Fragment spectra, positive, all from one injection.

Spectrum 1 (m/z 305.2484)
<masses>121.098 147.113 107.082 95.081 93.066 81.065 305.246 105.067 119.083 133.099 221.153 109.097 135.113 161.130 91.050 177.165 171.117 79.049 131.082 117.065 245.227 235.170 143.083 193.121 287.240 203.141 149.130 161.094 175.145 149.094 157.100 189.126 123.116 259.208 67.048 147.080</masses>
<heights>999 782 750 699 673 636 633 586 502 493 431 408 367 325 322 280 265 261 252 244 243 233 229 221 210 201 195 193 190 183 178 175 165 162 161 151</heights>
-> Ion formula C20H33O2+; adduct and structure open. Much of the strong signal is not assigned to this ion. RT = 572 s

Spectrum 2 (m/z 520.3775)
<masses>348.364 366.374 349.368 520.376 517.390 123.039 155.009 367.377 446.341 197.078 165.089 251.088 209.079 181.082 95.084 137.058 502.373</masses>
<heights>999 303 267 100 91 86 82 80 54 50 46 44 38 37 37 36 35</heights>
<ann>"C24H46N+" "C24H48NO+" "" "C27H55NO6P+ (precursor)" "" "" "" "" "C24H49NO4P+ (C3H6O2 lost)" "" "" "" "" "" "" "" ""</ann>
-> Probably LPE O-22:2, C27H54NO6P, as [M+H]+. RT = 574 s

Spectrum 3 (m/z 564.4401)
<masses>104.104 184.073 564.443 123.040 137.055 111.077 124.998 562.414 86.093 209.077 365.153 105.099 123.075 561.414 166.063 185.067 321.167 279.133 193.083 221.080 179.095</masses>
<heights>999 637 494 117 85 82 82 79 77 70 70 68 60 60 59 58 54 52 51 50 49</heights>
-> Ion formula C30H63NO6P+; adduct and structure open. This scan alone may not settle the call. RT = 580 s

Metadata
Source: Homo sapiens
Acquired on: maXis
Sample metadata: clinical group: cystic fibrosis; extract: ethyl acetate and methanol; method: Bruker maXis Impact II, C18 reversed-phase LC-MS/MS; material: sputum
Study: Longitudinal CF Sputum Samples
Keywords: Cystic Fibrosis
